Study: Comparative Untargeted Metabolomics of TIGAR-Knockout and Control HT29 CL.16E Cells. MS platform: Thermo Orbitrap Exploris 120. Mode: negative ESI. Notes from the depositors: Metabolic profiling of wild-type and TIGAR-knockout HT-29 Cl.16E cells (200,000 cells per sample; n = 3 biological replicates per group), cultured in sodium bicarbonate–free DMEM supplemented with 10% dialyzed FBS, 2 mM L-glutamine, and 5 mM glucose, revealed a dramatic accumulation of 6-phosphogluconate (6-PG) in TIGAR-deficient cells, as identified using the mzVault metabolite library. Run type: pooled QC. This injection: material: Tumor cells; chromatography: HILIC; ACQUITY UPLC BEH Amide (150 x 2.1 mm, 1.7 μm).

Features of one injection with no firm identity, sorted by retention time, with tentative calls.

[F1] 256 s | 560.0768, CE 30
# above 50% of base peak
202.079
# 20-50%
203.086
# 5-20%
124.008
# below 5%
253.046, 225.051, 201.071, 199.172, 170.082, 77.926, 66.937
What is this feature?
Formula candidates: C16H23N3O17P- 0.22.

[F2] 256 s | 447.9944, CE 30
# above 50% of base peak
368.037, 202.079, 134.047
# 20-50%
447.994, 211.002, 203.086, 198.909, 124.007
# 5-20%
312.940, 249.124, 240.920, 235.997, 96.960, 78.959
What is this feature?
The ion is C10H12N5NaO10PS-. Another ion of the same compound would help confirm this.
Fragment ions: 78.959 O3P- | 96.960 HO4S- | 368.037 C10H12N5NaO7P- (SO3 lost) | 447.994 precursor

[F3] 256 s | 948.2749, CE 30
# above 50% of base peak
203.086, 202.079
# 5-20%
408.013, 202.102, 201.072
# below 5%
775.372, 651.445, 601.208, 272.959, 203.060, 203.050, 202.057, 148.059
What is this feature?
Ion C33H57N7O17P3S-, likely [M-H]- of C33H58N7O17P3S; structure open.
Chance of each structure for C33H58N7O17P3S [M-H]-: dodecanoyl-CoA, CCCCCCCCCCCC(=O)SCCNC(=O)CCNC(=O)C(O)C(C)(C)COP(=O)(O)OP(=O)(O)OCC1OC(n2cnc3c(N)ncnc32)C(O)C1OP(=O)(O)O (30%) | 3-methylundecanoyl-CoA, CCCCCCCCC(C)CC(=O)SCCNC(=O)CCNC(=O)C(O)C(C)(C)COP(=O)(O)OP(=O)(O)OCC1OC(n2cnc3c(N)ncnc32)C(O)C1OP(=O)(O)O (14%) | something else (56%)
Fragment ions: 202.102 C8H16N3OS-

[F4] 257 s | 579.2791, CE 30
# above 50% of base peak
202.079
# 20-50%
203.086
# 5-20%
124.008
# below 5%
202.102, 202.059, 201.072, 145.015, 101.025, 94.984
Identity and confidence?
Formula candidates: C32H40FN4O3S- 0.11. The spectrum may be mixed.

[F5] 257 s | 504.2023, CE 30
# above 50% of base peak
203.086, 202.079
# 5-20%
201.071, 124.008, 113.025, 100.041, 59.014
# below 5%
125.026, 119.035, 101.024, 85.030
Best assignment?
Formula candidates: C21H34N3O9S- 0.29. The spectrum may be mixed.

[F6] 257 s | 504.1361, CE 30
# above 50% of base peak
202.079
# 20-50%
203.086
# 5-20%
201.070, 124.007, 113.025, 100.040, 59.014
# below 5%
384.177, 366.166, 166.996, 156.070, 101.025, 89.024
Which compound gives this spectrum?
Unassigned.

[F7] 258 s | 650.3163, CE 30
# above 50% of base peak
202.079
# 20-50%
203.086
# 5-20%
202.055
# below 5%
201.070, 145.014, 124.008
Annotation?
Formula candidates: C26H53NO15P- 0.58; C37H50NO5P2- 0.14.

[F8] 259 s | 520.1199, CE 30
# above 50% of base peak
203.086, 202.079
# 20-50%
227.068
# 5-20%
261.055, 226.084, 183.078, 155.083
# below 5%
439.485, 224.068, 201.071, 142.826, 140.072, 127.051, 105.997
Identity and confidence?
Unassigned.

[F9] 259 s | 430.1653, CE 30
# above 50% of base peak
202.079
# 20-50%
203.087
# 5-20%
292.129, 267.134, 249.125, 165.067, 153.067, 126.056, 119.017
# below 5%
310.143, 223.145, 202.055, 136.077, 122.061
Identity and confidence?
Formula candidates: C18H28N3O7S- 0.67. The first would be C18H29N3O7S as [M-H]-. Under C18H28N3O7S-: peaks explained: 267.134 C13H19N2O4-, 249.125 C13H17N2O3-, 202.055 C8H12NO3S-, 165.067 C8H9N2O2-, 153.067 C7H9N2O2-, 126.056 C6H8NO2-, 119.017 C4H7O2S-.

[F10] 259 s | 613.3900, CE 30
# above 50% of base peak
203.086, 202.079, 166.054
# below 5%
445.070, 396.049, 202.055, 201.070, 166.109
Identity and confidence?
Formula candidates: C32H57N2O7S- 0.19.

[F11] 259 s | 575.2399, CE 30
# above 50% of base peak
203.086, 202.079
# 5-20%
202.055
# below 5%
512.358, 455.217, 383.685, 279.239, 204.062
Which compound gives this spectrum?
Formula candidates: C30H35ClF3N4O2- 0.50; C29H35F3N4O3P- 0.50.

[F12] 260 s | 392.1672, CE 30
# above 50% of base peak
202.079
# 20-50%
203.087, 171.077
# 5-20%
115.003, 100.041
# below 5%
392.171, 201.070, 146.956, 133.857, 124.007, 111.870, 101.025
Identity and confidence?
No confident match or formula.

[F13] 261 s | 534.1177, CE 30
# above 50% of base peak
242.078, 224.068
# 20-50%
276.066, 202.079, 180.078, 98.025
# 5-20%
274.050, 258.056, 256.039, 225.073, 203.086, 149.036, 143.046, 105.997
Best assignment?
No confident match or formula.

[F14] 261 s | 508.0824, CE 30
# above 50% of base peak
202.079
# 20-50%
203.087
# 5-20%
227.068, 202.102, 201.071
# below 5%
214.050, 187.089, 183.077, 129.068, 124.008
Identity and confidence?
Formula candidates: C24H18N3O8S- 0.09. The spectrum may be mixed.

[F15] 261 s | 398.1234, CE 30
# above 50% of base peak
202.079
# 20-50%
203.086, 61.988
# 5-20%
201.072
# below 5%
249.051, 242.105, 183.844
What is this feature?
Formula candidates: C13H24N3O9S- 0.15. The spectrum may be mixed.

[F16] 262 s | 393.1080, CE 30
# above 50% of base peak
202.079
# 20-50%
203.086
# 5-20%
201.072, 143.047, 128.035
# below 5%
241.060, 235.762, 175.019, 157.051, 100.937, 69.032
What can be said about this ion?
Formula candidates: C13H21N4O8S- 0.28. The spectrum may be mixed.

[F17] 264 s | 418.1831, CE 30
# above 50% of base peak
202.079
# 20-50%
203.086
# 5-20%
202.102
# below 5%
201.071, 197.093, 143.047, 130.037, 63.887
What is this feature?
Formula candidates: C18H32N3O4S2- 0.43.

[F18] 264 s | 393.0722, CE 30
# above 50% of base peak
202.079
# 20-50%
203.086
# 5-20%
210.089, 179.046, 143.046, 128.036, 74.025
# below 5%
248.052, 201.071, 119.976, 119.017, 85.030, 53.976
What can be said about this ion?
Formula candidates: C12H17N4O9S- 0.78. The first would be C12H18N4O9S as [M-H]-. Under C12H17N4O9S-: main product ions: 210.089 C9H12N3O3-, 179.046 C8H7N2O3-, 143.046 C5H7N2O3-, 128.036 C5H6NO3-, 119.976 C2H2NO3S-, 74.025 C2H4NO2-.

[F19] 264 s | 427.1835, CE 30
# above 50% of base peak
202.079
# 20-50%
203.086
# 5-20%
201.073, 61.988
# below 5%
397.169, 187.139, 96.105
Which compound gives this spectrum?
Formula candidates: C18H27N4O8- 0.39.

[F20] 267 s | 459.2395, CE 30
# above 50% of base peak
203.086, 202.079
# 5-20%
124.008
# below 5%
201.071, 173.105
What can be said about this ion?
No confident match or formula. The spectrum may be mixed.

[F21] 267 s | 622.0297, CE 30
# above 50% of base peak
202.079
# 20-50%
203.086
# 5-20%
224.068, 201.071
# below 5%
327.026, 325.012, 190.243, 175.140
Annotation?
Formula candidates: C17H21NO22P- 0.68. The first would be C17H22NO22P as [M-H]-.

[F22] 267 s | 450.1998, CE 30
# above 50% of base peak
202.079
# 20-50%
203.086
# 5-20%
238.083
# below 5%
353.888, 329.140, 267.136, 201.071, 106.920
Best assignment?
Unknown.

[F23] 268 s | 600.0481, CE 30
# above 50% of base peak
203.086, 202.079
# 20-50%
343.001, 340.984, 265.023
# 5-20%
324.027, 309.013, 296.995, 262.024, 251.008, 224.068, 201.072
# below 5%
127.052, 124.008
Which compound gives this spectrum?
Formula candidates: C14H24N3O19P2- 0.84. The first would be C14H25N3O19P2 as [M-H]-. Under C14H24N3O19P2-: main product ions: 309.013 C8H10N2O9P-, 296.995 C4H9O15-, 265.023 C7H10N2O7P-, 262.024 C7H9N3O6P-, 251.008 C6H8N2O7P-, 224.068 C9H10N3O4-.

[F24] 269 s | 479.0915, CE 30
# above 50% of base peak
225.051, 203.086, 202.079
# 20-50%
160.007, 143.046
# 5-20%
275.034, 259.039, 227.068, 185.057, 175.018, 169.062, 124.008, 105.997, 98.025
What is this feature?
Formula candidates: C24H19N2O7S- 0.61. The first would be C24H20N2O7S as [M-H]-. Under C24H19N2O7S-: fragment formulas: 275.034 C9H11N2O6S-, 227.068 C9H11N2O5-, 225.051 C9H9N2O5-, 185.057 C7H9N2O4-, 169.062 C7H9N2O3-, 160.007 C5H6NO3S-, 143.046 C5H7N2O3-, 124.008 C2H6NO3S-, 105.997 C2H4NO2S-, 98.025 C4H4NO2-.

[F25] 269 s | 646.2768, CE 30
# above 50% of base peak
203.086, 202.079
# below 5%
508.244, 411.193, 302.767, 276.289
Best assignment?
Formula candidates: C35H40N3O9- 0.13.

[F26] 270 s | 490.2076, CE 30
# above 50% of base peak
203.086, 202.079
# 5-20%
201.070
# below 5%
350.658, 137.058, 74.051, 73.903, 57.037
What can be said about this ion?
Formula candidates: C25H32NO9- 0.82. The first would be C25H33NO9 as [M-H]-. The spectrum may be mixed.

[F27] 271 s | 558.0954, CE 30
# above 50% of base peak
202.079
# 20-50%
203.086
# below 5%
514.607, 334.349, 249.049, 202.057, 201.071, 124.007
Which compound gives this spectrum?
Formula candidates: C19H28NO14S2- 0.63. The first would be C19H29NO14S2 as [M-H]-.

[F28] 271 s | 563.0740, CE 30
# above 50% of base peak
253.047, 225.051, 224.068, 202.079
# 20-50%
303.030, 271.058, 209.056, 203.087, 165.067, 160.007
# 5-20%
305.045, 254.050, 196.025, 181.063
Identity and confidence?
Not annotated. The spectrum may be mixed.

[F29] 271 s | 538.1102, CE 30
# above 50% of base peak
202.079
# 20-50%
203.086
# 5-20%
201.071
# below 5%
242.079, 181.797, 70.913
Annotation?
Formula candidates: C23H25NO12P- 0.10.
